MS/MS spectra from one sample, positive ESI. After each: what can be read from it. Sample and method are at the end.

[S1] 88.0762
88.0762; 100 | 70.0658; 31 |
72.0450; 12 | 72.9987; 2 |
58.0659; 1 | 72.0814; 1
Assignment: C4H10NO+; most likely C4H9NO as [M+H]+. No structure assigned. Confidence 0.83. RT 168 s.
Peak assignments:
- m/z 58.0659 C3H8N+
- m/z 70.0658 C4H8N+
- m/z 72.0450 C3H6NO+
- m/z 88.0762 precursor

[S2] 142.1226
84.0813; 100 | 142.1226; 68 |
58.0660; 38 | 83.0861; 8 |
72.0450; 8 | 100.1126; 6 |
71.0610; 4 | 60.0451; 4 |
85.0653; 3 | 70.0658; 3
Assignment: C8H16NO+; most likely C8H15NO as [M+H]+. No structure assigned. Confidence 0.72. RT 168 s.
Peak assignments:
- m/z 58.0660 C3H8N+
- m/z 72.0450 C3H6NO+
- m/z 83.0861 C6H11+
- m/z 84.0813 C5H10N+
- m/z 100.1126 C6H14N+
- m/z 142.1226 precursor

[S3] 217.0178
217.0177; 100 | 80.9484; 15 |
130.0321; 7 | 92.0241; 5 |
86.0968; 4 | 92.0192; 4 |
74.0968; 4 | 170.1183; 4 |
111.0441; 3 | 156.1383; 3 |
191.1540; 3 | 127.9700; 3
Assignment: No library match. No confident formula. Low-mass fragments fit 111.0441 C6H7O2+, 92.0241 C4H2N3+. RT 169 s.

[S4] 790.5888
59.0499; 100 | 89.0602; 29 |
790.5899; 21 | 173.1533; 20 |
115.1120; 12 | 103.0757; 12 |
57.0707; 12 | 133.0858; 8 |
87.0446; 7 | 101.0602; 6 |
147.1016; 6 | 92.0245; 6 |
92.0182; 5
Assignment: C39H84NO14+; most likely C39H80O14 as [M+NH4]+. No structure assigned. Confidence 0.82. RT 169 s.
Peak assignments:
- m/z 57.0707 C4H9+
- m/z 59.0499 C3H7O+
- m/z 87.0446 C4H7O2+
- m/z 89.0602 C4H9O2+
- m/z 101.0602 C5H9O2+
- m/z 103.0757 C5H11O2+
- m/z 115.1120 C7H15O+
- m/z 133.0858 C6H13O3+
- m/z 147.1016 C7H15O3+
- m/z 173.1533 C10H21O2+
- m/z 790.5899 precursor

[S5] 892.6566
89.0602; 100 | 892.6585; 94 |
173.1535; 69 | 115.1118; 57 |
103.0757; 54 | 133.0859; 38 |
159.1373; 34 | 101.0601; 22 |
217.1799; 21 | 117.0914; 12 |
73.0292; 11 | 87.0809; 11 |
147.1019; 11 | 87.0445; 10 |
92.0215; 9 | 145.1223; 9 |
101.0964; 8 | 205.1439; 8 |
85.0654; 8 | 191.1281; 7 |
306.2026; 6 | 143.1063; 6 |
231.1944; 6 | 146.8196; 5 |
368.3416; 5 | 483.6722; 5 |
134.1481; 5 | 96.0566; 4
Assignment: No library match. No confident formula. Low-mass fragments fit 147.1019 C7H15O3+, 145.1223 C8H17O2+, 133.0859 C6H13O3+, 117.0914 C6H13O2+, 115.1118 C7H15O+, 103.0757 C5H11O2+, 101.0964 C6H13O+, 101.0601 C5H9O2+, 89.0602 C4H9O2+, 87.0809 C5H11O+, 87.0445 C4H7O2+, 85.0654 C5H9O+. RT 170 s.

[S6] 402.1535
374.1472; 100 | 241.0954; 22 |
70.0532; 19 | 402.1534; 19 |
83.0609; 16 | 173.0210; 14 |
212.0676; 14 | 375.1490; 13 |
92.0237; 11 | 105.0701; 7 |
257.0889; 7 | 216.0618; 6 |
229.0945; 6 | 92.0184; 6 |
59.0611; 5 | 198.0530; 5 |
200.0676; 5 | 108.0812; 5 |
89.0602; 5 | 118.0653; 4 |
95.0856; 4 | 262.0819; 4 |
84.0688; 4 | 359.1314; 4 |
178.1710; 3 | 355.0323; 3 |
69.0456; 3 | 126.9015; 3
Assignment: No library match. No confident formula. Low-mass fragments fit 105.0701 C8H9+, 83.0609 C4H7N2+. RT 170 s.

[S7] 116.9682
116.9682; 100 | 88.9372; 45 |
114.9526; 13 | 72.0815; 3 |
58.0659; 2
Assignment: Likely inorganic or metal-containing ion. Confidence 0.80. RT 172 s.

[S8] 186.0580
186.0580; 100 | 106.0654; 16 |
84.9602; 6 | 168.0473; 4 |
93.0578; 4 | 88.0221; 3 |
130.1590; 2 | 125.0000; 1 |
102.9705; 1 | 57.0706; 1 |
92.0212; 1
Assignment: Tentative composition C8H12NO2S+. Confidence 0.62. RT 173 s.
Peak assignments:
- m/z 57.0706 C4H9+
- m/z 88.0221 C3H6NS+
- m/z 93.0578 C6H7N+•
- m/z 106.0654 C7H8N+
- m/z 168.0473 C8H10NOS+
- m/z 186.0580 precursor

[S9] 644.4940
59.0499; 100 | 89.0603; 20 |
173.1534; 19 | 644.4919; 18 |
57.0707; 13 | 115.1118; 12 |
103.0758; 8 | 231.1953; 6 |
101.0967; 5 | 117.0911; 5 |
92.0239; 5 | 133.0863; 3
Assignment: C32H70NO11+; most likely C32H66O11 as [M+NH4]+. No structure assigned. Likely class: Organooxygen compounds. Confidence 0.88. RT 174 s.
Peak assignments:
- m/z 57.0707 C4H9+
- m/z 59.0499 C3H7O+
- m/z 89.0603 C4H9O2+
- m/z 101.0967 C6H13O+
- m/z 103.0758 C5H11O2+
- m/z 115.1118 C7H15O+
- m/z 117.0911 C6H13O2+
- m/z 173.1534 C10H21O2+
- m/z 231.1953 C13H27O3+
- m/z 644.4919 precursor

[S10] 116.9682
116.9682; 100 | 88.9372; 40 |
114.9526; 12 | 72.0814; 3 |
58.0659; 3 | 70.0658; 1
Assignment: Likely inorganic or metal-containing ion. Confidence 0.80. RT 180 s.

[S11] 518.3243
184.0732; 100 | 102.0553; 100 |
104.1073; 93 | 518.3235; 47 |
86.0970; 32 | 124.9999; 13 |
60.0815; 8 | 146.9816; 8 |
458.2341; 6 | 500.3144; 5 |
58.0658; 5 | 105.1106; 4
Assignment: C26H49NO7P+; most likely C26H48NO7P as [M+H]+. No structure assigned. Likely class: Glycerophospholipids. Confidence 0.86. RT 180 s.
Peak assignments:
- m/z 58.0658 C3H8N+
- m/z 60.0815 C3H10N+
- m/z 86.0970 C5H12N+
- m/z 102.0553 C4H8NO2+
- m/z 104.1073 C5H14NO+
- m/z 124.9999 C2H6O4P+
- m/z 184.0732 C5H15NO4P+
- m/z 500.3144 C26H47NO6P+
- m/z 518.3235 precursor

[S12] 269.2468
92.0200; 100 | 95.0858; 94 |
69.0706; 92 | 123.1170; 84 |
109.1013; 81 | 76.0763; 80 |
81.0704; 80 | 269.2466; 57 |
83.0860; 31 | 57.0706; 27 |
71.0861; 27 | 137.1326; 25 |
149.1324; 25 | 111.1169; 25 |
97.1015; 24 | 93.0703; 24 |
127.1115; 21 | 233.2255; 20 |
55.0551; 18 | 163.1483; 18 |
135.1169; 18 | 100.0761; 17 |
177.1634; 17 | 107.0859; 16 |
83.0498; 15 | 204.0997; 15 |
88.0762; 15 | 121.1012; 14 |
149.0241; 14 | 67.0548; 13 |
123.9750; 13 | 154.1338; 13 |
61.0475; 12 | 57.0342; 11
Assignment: The ion is C17H33O2+. Confidence 1.00. RT 182 s.
Peak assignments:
- m/z 55.0551 C4H7+
- m/z 57.0342 C3H5O+
- m/z 57.0706 C4H9+
- m/z 67.0548 C5H7+
- m/z 69.0706 C5H9+
- m/z 71.0861 C5H11+
- m/z 81.0704 C6H9+
- m/z 83.0498 C5H7O+
- m/z 83.0860 C6H11+
- m/z 93.0703 C7H9+
- m/z 95.0858 C7H11+
- m/z 97.1015 C7H13+
- m/z 107.0859 C8H11+
- m/z 109.1013 C8H13+
- m/z 111.1169 C8H15+
- m/z 121.1012 C9H13+
- m/z 123.1170 C9H15+
- m/z 127.1115 C8H15O+
- m/z 135.1169 C10H15+
- m/z 137.1326 C10H17+
- m/z 269.2466 precursor

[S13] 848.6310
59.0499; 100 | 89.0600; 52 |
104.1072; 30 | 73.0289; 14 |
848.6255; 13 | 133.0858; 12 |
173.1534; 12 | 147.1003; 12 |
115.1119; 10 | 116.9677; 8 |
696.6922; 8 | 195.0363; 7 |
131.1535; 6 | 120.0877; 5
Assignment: Tentative composition C42H90NO15+. This scan alone may not settle the call. Confidence 0.75. RT 182 s.
Peak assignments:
- m/z 59.0499 C3H7O+
- m/z 73.0289 C3H5O2+
- m/z 89.0600 C4H9O2+
- m/z 115.1119 C7H15O+
- m/z 133.0858 C6H13O3+
- m/z 173.1534 C10H21O2+
- m/z 848.6255 precursor

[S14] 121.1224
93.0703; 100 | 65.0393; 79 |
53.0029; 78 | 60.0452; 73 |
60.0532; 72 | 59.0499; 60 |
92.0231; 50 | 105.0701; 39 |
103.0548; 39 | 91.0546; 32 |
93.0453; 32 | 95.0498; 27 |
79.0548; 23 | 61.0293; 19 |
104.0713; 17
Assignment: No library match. No confident formula. RT 182 s.

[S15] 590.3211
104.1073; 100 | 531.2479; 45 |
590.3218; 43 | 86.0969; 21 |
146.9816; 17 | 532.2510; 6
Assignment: Tentatively the lipid LPC 22:6 (C30H50NO7P, [M+Na]+). Confidence 0.70. RT 183 s.
Peak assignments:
- m/z 86.0969 C5H12N+
- m/z 104.1073 C5H14NO+
- m/z 146.9816 C2H5NaO4P+
- m/z 531.2479 C27H41NaO7P+
- m/z 590.3218 precursor

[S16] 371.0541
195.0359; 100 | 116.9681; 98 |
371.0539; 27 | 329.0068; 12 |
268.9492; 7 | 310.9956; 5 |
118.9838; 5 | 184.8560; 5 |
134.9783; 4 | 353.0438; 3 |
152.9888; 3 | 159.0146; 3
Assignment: Likely metal adduct ion. Confidence 0.78. RT 184 s.

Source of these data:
Organism: Homo sapiens
Mass spectrometer: Q-Exactive MS
Study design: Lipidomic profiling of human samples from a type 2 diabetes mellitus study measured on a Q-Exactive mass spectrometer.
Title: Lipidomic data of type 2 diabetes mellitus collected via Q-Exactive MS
